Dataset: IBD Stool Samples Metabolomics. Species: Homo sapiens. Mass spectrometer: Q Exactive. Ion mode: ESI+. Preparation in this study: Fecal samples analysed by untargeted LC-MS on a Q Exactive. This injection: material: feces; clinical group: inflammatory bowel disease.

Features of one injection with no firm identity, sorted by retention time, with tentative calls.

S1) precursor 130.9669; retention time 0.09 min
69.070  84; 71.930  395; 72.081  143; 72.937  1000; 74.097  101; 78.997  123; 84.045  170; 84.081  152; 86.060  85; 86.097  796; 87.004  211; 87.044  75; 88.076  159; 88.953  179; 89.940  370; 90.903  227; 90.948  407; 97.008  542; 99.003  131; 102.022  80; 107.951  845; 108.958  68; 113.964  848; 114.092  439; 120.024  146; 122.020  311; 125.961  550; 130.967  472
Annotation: Reads as iron adduct ion (FeC2H5NO2+).

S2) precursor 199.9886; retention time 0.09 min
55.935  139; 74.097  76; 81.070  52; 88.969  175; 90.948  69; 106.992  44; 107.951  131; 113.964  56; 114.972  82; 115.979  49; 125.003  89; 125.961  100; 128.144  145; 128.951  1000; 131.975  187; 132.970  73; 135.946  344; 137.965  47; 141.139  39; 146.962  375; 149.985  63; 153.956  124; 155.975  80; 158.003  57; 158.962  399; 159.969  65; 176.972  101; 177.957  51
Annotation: Likely inorganic or metal-containing ion.

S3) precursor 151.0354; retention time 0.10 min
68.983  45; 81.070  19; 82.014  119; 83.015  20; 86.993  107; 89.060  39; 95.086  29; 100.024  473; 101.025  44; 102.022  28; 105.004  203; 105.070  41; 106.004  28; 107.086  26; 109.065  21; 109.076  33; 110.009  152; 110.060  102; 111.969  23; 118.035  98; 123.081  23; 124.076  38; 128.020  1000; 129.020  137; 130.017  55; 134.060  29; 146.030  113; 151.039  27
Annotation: Reads as magnesium adduct ion (MgC5H7N2O2+).

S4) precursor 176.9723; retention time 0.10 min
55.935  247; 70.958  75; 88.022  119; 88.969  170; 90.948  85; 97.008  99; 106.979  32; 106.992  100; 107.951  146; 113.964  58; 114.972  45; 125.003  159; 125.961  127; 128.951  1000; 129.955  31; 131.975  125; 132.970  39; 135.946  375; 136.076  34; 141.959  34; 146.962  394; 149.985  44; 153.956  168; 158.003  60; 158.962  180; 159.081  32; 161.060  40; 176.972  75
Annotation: Likely inorganic or metal-containing ion.

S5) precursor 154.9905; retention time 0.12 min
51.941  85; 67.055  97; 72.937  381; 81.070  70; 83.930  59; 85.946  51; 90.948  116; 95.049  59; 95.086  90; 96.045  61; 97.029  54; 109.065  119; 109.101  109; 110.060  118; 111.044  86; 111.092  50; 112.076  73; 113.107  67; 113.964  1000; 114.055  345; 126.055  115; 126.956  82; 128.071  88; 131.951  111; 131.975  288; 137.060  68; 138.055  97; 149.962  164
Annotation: Reads as iron adduct ion (FeC4H7N2O+).

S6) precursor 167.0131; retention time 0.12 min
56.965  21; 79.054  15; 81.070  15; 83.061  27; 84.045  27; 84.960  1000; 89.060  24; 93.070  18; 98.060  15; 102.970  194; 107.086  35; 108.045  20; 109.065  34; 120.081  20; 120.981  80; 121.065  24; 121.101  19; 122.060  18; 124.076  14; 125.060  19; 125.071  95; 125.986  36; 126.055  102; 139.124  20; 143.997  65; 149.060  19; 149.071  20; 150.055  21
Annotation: Reads as calcium adduct ion (CaC5H7N2O2+).

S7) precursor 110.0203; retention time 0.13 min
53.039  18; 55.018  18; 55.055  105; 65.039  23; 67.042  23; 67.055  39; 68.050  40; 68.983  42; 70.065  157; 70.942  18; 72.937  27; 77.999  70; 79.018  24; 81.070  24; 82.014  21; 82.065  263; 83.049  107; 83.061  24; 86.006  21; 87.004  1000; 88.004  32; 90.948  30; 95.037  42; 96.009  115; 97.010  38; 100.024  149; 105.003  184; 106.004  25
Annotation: Reads as magnesium adduct ion (MgC2H4N3O+).

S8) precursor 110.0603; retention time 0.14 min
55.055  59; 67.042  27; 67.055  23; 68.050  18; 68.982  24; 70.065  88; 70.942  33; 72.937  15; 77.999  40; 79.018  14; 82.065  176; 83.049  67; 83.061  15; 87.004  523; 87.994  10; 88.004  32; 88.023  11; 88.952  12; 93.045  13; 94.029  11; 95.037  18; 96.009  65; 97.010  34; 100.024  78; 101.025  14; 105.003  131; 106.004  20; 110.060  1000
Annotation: Best ion formula, uncertain: C6H8NO+. A better scan would help confirm this.

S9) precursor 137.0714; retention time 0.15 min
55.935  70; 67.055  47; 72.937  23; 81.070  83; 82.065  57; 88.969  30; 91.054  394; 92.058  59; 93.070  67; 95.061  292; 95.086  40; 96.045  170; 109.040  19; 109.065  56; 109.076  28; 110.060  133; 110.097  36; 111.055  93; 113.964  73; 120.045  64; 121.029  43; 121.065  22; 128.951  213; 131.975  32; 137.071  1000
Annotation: Composition C7H9N2O+; not identified further.

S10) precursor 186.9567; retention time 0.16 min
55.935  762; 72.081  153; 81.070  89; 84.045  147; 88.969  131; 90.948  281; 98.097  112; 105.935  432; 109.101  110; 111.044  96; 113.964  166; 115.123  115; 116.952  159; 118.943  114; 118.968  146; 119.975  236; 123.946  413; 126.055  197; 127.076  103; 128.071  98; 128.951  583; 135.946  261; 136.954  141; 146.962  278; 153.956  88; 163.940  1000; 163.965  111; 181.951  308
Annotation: Likely inorganic or metal-containing ion.

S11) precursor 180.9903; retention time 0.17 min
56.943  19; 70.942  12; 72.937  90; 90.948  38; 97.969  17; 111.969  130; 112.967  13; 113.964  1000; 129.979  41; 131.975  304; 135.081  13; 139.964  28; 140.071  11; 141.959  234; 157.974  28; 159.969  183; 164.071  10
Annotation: Likely inorganic or metal-containing ion.

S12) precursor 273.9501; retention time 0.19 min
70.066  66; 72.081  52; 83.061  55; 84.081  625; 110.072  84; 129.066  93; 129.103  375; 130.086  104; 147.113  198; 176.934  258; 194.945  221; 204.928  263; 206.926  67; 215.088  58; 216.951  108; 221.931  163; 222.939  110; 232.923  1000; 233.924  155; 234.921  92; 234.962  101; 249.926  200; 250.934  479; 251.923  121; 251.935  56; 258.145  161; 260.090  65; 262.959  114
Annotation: Likely inorganic or metal-containing ion.

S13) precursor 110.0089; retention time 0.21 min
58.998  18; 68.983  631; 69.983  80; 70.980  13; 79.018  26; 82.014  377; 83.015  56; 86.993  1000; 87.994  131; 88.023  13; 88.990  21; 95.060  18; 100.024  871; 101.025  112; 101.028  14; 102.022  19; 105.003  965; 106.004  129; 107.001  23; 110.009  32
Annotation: Reads as magnesium adduct ion (MgC3H4NO2+).

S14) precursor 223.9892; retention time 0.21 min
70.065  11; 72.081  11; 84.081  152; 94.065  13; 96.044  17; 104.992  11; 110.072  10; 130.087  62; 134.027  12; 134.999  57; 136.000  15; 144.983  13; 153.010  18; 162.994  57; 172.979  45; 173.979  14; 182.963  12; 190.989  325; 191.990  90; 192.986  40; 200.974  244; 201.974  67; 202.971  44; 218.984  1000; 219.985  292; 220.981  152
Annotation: Likely metal adduct ion.

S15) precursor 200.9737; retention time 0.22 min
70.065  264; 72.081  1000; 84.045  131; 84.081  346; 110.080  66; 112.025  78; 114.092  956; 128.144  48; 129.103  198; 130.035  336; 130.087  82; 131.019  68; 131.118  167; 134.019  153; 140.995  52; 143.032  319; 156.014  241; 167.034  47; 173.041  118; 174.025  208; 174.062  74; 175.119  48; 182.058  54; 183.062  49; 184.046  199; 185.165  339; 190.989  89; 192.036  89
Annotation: Not annotated.

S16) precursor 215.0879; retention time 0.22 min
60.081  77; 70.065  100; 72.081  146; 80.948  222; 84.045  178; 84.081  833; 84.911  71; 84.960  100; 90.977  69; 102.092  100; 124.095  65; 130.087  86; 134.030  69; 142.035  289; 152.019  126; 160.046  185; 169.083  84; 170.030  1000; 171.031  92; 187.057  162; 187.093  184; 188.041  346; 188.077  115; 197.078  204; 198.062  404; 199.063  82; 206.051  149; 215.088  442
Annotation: Precursor loses NH3 to 198.062, H2O to 197.078, CO to 187.093, C2H7N to 170.030.

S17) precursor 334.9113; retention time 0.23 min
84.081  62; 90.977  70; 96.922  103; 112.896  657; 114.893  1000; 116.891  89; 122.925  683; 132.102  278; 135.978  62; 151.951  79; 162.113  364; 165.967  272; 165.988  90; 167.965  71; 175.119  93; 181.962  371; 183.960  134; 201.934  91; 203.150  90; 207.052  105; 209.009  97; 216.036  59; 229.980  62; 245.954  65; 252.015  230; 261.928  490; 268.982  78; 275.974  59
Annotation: Likely inorganic or metal-containing ion.

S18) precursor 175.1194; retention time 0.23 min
55.055  42 [C4H7+]; 60.056  388; 60.081  224 [C3H10N+]; 70.065  1000 [C4H8N+]; 71.049  65 [C4H7O+]; 72.081  57 [C4H10N+]; 84.045  54 [C4H6NO+ (C2H9N3O lost)]; 84.081  42 [C5H10N+ (CH5N3O2 lost)]; 87.044  63 [C4H7O2+ (C2H8N4 lost)]; 98.060  60 [C5H8NO+ (CH7N3O lost)]; 99.044  36; 112.076  67; 112.087  41 [C5H10N3+ (CH5NO2 lost)]; 113.071  484 [C5H9N2O+ (CH6N2O lost)]; 114.055  94 [C5H8NO2+ (CH7N3 lost)]; 115.087  314 [C5H11N2O+ (CH4N2O lost)]; 116.071  518 [C5H10NO2+ (*CCCC(N)C(=O)O)]; 116.107  54; 117.055  218; 130.050  55; 130.098  146 [C5H12N3O+ (CH3NO lost)]; 132.012  38; 132.021  95; 157.061  59; 158.082  67; 158.092  120 [C6H12N3O2+ (NH3 lost)]; 159.077  788; 175.119  462 [C6H15N4O2+ (precursor)]
Annotation: [M+H]+ of C6H14N4O2, probably Arginine, NC(N)=NCCCC(N)C(=O)O. Likely class: Carboxylic acids and derivatives.
Candidates for C6H14N4O2 [M+H]+, with the chance of each: Arginine, NC(N)=NCCCC(N)C(=O)O, p=89%; not listed, p=11%

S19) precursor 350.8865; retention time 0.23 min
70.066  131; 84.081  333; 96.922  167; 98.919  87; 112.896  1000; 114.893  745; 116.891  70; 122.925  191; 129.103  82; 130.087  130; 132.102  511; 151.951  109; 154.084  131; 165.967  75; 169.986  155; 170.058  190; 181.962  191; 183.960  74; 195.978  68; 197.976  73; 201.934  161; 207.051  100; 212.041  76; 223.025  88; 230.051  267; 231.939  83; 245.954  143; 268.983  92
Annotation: Likely inorganic or metal-containing ion. A better scan would help confirm this.
